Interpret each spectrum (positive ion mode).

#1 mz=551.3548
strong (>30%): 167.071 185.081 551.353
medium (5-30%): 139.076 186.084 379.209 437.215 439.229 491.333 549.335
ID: Ion C29H52NaO8+, likely [M+Na]+ of C29H52O8; structure open. Estimated probability 0.83. tR 8.1 min.
Peak formulas, by exact mass: 167.071: C9H11O3+; 185.081: C9H13O4+; 379.209: C19H32NaO6+; 437.215: C21H34NaO8+; 439.229: C21H36NaO8+; 491.333: C27H48NaO6+; 551.353: C29H52NaO8+ precursor

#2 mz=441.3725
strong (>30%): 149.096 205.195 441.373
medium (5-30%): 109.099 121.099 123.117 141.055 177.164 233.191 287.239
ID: Ion formula C30H49O2+; adduct and structure open. This scan alone may not settle the call. tR 8.2 min.

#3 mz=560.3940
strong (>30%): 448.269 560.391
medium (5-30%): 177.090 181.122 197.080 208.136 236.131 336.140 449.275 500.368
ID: Ion formula probably C31H55NNaO6+. This scan alone may not settle the call. tR 8.3 min.

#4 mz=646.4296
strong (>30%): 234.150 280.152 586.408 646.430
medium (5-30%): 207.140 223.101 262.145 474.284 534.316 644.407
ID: Ion formula probably C35H61NNaO8+. This scan alone may not settle the call. tR 8.3 min.

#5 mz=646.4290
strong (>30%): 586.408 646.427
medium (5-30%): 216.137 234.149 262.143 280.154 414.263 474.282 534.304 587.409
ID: Ion C35H61NNaO8+, likely [M+Na]+ of C35H61NO8; structure open. Estimated probability 0.73. tR 8.3 min.
Peak formulas, by exact mass: 216.137: C12H19NNaO+; 234.149: C14H20NO2+; 262.143: C15H20NO3+; 280.154: C15H22NO4+; 414.263: C23H37NNaO4+; 474.282: C25H41NNaO6+; 534.304: C27H45NNaO8+; 646.427: C35H61NNaO8+ precursor

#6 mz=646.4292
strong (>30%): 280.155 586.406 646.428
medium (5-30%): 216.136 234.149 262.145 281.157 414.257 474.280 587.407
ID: Ion formula probably C35H61NNaO8+. Estimated probability 0.69. tR 8.3 min.
Peak formulas, by exact mass: 216.136: C12H19NNaO+; 234.149: C14H20NO2+; 280.155: C15H22NO4+; 474.280: C25H41NNaO6+; 586.406: C33H57NNaO6+; 646.428: C35H61NNaO8+ precursor

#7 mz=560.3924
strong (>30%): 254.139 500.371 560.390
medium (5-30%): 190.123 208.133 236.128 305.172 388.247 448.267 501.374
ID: Ion C31H55NNaO6+, likely [M+Na]+ of C31H55NO6; structure open. Estimated probability 0.84. tR 8.3 min.
Peak formulas, by exact mass: 190.123: C12H16NO+; 208.133: C12H18NO2+; 236.128: C13H18NO3+; 254.139: C13H20NO4+; 305.172: C16H26NaO4+; 388.247: C21H35NNaO4+; 448.267: C23H39NNaO6+; 500.371: C29H51NNaO4+; 560.390: C31H55NNaO6+ precursor

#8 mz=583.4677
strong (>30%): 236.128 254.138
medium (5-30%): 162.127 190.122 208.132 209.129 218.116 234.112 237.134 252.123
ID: Small ions: 162.127 C11H16N+. No formula scored well. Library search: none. tR 8.3 min.

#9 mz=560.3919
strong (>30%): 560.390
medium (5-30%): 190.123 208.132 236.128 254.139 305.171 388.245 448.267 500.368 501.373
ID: Ion C31H55NNaO6+, likely [M+Na]+ of C31H55NO6; structure open. Estimated probability 0.84. tR 8.4 min.
Peak formulas, by exact mass: 190.123: C12H16NO+; 208.132: C12H18NO2+; 236.128: C13H18NO3+; 254.139: C13H20NO4+; 305.171: C16H26NaO4+; 388.245: C21H35NNaO4+; 448.267: C23H39NNaO6+; 560.390: C31H55NNaO6+ precursor

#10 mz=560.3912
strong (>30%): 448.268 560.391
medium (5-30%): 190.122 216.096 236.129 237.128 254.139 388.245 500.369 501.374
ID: Ion C31H55NNaO6+, likely [M+Na]+ of C31H55NO6; structure open. Estimated probability 0.79. tR 8.4 min.
Peak formulas, by exact mass: 190.122: C12H16NO+; 236.129: C13H18NO3+; 237.128: C17H17O+; 254.139: C13H20NO4+; 388.245: C21H35NNaO4+; 448.268: C23H39NNaO6+; 500.369: C29H51NNaO4+; 560.391: C31H55NNaO6+ precursor

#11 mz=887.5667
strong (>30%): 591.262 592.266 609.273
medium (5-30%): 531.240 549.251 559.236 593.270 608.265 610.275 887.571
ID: Ion formula probably C55H75N4O6+. The call may need more than this one scan. Estimated probability 0.73. tR 8.5 min.
Candidates for C55H74N4O6 [M+H]+, with the chance of each: Bacteriochlorophyll B, CC=C1c2cc3[nH]c4c(c3C)C(=O)C(C(=O)OC)c4c3nc(cc4[nH]c(cc(n2)C1C)c(C(C)=O)c4C)C(C)C3CCC(=O)OCC=C(C)CCCC(C)CCCC(C)CCCC(C)C, p=0.12; C=Cc1c2[nH]c(c1C)C=C1NC(=C3c4[nH]c(c(C)c4C(=O)C3C(=O)OC)C=c3[nH]c(c(C=O)c3CC)=C2)C(CCC(=O)OCC=C(C)CCCC(C)CCCC(C)CCCC(C)C)C1C, p=0.04; other, p=0.84
Peak formulas, by exact mass: 531.240: C33H31N4O3+; 549.251: C33H33N4O4+; 559.236: C34H31N4O4+; 591.262: C35H35N4O5+; 608.265: C35H36N4O6+•; 609.273: C35H37N4O6+; 887.571: C55H75N4O6+ precursor

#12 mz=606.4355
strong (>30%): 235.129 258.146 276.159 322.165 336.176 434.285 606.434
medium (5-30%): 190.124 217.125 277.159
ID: Ion formula probably C35H60NO7+. This scan alone may not settle the call. Estimated probability 0.80. tR 8.5 min.
Peak formulas, by exact mass: 276.159: C16H22NO3+; 277.159: C20H21O+; 322.165: C17H24NO5+; 606.434: C35H60NO7+ precursor

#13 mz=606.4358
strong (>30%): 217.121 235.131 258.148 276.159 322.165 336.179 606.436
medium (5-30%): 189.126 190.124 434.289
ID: Ion formula probably C35H60NO7+. This scan alone may not settle the call. Estimated probability 0.74. tR 8.5 min.
Peak formulas, by exact mass: 217.121: C14H17O2+; 258.148: C16H20NO2+; 276.159: C16H22NO3+; 322.165: C17H24NO5+; 336.179: C18H26NO5+; 434.289: C25H40NO5+; 606.436: C35H60NO7+ precursor

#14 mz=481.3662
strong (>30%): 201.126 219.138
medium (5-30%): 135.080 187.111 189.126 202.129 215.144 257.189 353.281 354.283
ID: Ion formula probably C32H49O3+. Estimated probability 0.82. tR 8.5 min.
Peak formulas, by exact mass: 135.080: C9H11O+; 187.111: C13H15O+; 201.126: C14H17O+; 215.144: C15H19O+; 219.138: C14H19O2+; 257.189: C18H25O+

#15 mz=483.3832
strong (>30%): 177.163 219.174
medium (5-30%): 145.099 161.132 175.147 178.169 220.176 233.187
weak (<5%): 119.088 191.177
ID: Ion formula probably C32H51O3+. This scan alone may not settle the call. Estimated probability 0.83. tR 8.6 min.
Peak formulas, by exact mass: 161.132: C12H17+; 175.147: C13H19+; 177.163: C13H21+; 219.174: C15H23O+

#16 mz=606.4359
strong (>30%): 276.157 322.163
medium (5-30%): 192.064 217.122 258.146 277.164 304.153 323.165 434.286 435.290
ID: Ion formula probably C35H60NO7+. This scan alone may not settle the call. tR 8.6 min.

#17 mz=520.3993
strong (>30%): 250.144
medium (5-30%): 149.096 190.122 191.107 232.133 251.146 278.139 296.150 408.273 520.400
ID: Tentative formulas, best first: C31H54NO5+ (80% of fragment height). Assuming C31H54NO5+: peaks explained: 408.273 C23H38NO5+, 296.150 C15H22NO5+, 278.139 C15H20NO4+, 250.144 C14H20NO3+, 232.133 C14H18NO2+, 191.107 C12H15O2+, 190.122 C12H16NO+, 149.096 C10H13O+. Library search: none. tR 8.7 min.

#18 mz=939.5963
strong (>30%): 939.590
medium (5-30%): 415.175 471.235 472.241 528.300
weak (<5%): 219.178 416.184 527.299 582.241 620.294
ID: [M+Na]+ of C56H84O10; best candidate, uncertain: CC(C)(C)c1cc(CCC(=O)OCC(CO)(COC(=O)CCc2cc(C(C)(C)C)c(O)c(C(C)(C)C)c2)COC(=O)CCc2cc(C(C)(C)C)c(O)c(C(C)(C)C)c2)cc(C(C)(C)C)c1O. Another ion of the same compound would help confirm this. Estimated probability 0.54. tR 8.7 min.
Peak formulas, by exact mass: 415.175: C23H27O7+; 416.184: C23H28O7+•; 471.235: C25H36NaO7+; 582.241: C30H39NaO10+•

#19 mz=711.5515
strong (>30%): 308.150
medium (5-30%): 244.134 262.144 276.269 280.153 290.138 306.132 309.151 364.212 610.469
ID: Tentative formulas, best first: C40H75N2O8+ (100% of fragment height). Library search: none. tR 8.8 min.

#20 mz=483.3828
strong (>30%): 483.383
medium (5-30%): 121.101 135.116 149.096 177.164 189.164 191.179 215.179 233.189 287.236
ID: [M+H]+ of C32H50O3; a weak lead is CC(=O)OC1CCC2(C)C(CCC3(C)C2C(=O)C=C2C4C(C)C(C)CCC4(C)CCC23C)C1(C)C or something close to it. Estimated probability 0.51. tR 8.8 min.
Candidates for C32H50O3 [M+H]+, with the chance of each: CC(=O)OC1CCC2(C)C(CCC3(C)C2C(=O)C=C2C4C(C)C(C)CCC4(C)CCC23C)C1(C)C, p=0.17; CC(=O)OC1CCC2(C)C(CCC3(C)C2C(=O)C=C2C4CC(C)(C)CCC4(C)CCC23C)C1(C)C, p=0.09; CC(=O)OC1CCC2(C)C3=CC(=O)C4C5CC(C)(C)CCC5(C)CCC4(C)C3(C)CCC2C1(C)C, p=0.04; CC(=O)OC1CCC2(C)C(CCC3(C)C2C(=O)C=C2C4C(C(C)C)CCC4(C)CCC23C)C1(C)C, p=0.04; other, p=0.66
Peak formulas, by exact mass: 121.101: C9H13+; 135.116: C10H15+; 149.096: C10H13O+; 177.164: C13H21+; 189.164: C14H21+; 191.179: C14H23+; 215.179: C16H23+; 233.189: C16H25O+; 287.236: C20H31O+; 483.383: C32H51O3+ precursor

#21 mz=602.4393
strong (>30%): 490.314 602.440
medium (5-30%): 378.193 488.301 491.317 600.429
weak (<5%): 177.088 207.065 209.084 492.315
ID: Ion formula probably C34H61NNaO6+. Estimated probability 0.59. tR 8.8 min.
Peak formulas, by exact mass: 177.088: C9H14NaO2+; 207.065: C11H11O4+; 490.314: C26H45NNaO6+; 602.440: C34H61NNaO6+ precursor

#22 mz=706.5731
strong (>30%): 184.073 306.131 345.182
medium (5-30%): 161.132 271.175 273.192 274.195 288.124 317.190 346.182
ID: Small ions: 161.132 C12H17+. No formula scored well. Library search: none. tR 8.9 min.

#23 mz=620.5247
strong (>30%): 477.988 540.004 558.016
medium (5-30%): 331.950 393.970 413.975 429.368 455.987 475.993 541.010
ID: Ion formula probably C38H70NO5+. Much of the strong signal is not assigned to this ion. tR 9.0 min.

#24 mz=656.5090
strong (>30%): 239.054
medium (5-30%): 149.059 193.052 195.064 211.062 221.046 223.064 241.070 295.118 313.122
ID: Ion formula probably C37H70NO8+. Estimated probability 0.51. tR 9.1 min.
Peak formulas, by exact mass: 149.059: C9H9O2+; 193.052: C13H7NO+•; 211.062: C13H9NO2+•; 239.054: C11H11O6+; 241.070: C11H13O6+; 295.118: C15H19O6+

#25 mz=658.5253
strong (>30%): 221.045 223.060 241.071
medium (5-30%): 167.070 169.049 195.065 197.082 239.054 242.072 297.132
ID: Ion formula probably C37H72NO8+. Estimated probability 0.55. tR 9.2 min.
Peak formulas, by exact mass: 167.070: C9H11O3+; 169.049: C8H9O4+; 195.065: C10H11O4+; 221.045: C11H9O5+; 223.060: C11H11O5+; 239.054: C11H11O6+; 241.071: C11H13O6+; 297.132: C15H21O6+

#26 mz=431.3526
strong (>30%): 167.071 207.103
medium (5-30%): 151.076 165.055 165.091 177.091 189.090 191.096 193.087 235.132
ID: Ion formula probably C28H47O3+. May be an in-source fragment. tR 9.2 min.

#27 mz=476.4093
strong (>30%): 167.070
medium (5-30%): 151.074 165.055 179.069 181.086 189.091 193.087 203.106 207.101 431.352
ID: Ion formula probably C30H54NO3+. This scan alone may not settle the call. Estimated probability 0.81. tR 9.2 min.
Peak formulas, by exact mass: 151.074: C9H11O2+; 165.055: C9H9O3+; 167.070: C9H11O3+; 181.086: C10H13O3+; 189.091: C12H13O2+; 193.087: C11H13O3+; 203.106: C13H15O2+; 207.101: C12H15O3+; 431.352: C28H47O3+

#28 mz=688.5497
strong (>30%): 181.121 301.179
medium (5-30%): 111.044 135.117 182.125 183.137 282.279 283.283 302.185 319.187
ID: Ion formula probably C42H74NO6+. This scan alone may not settle the call. Estimated probability 0.80. tR 9.2 min.
Peak formulas, by exact mass: 111.044: C6H7O2+; 135.117: C10H15+; 181.121: C11H17O2+; 282.279: C18H36NO+; 301.179: C19H25O3+

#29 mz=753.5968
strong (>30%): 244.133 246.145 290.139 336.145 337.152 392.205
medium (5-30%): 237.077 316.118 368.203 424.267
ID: A weak lead: HexCer 37:4;O2, C43H77NO8, [M+NH4]+. This scan alone may not settle the call. Estimated probability 0.54. tR 9.2 min.
Peak formulas, by exact mass: 237.077: C15H11NO2+•; 244.133: C15H18NO2+; 290.139: C16H20NO4+; 316.118: C17H18NO5+; 336.145: C17H22NO6+; 337.152: C17H23NO6+•; 392.205: C21H30NO6+; 424.267: C23H38NO6+

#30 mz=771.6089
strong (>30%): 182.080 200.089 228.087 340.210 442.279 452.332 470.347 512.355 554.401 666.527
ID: Ion C43H83N2O9+, likely [M+NH4]+ of C43H79NO9; structure open. Estimated probability 0.76. tR 9.2 min.
Peak formulas, by exact mass: 182.080: C9H12NO3+; 228.087: C10H14NO5+; 340.210: C18H30NO5+; 442.279: C23H40NO7+; 470.347: C26H48NO6+; 512.355: C28H50NO7+; 554.401: C31H56NO7+; 666.527: C39H72NO7+

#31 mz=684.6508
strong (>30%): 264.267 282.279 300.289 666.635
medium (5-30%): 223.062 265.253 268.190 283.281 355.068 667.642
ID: Ion formula C42H86NO5+; adduct and structure open. This scan alone may not settle the call. tR 9.3 min.

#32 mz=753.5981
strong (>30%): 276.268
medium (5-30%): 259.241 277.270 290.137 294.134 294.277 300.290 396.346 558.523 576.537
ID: Probably HexCer 37:4;O2, C43H77NO8, as [M+NH4]+. Estimated probability 0.76. tR 9.3 min.
Peak formulas, by exact mass: 259.241: C19H31+; 276.268: C19H34N+; 290.137: C16H20NO4+; 294.134: C15H20NO5+; 300.290: C18H38NO2+; 396.346: C24H46NO3+; 558.523: C37H68NO2+

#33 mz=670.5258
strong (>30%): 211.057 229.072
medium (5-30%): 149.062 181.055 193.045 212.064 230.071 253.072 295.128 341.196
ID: Ion formula probably C38H72NO8+. This scan alone may not settle the call. tR 9.3 min.

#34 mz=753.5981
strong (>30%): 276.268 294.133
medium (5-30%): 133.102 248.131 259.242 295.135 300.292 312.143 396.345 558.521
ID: A weak lead: HexCer 37:4;O2, C43H77NO8, [M+NH4]+. Estimated probability 0.58. tR 9.3 min.
Peak formulas, by exact mass: 248.131: C17H16N2+•; 259.242: C19H31+; 276.268: C19H34N+; 294.133: C15H20NO5+; 312.143: C15H22NO6+; 396.345: C24H46NO3+

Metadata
Species: Atta texana
Instrument: maXis
This injection: extract: dichloromethane-methanol (2:1); material: fungus garden; setting: fungus garden layer D; method: C18 reversed phase LC, maXis Q-TOF, ESI positive
Title: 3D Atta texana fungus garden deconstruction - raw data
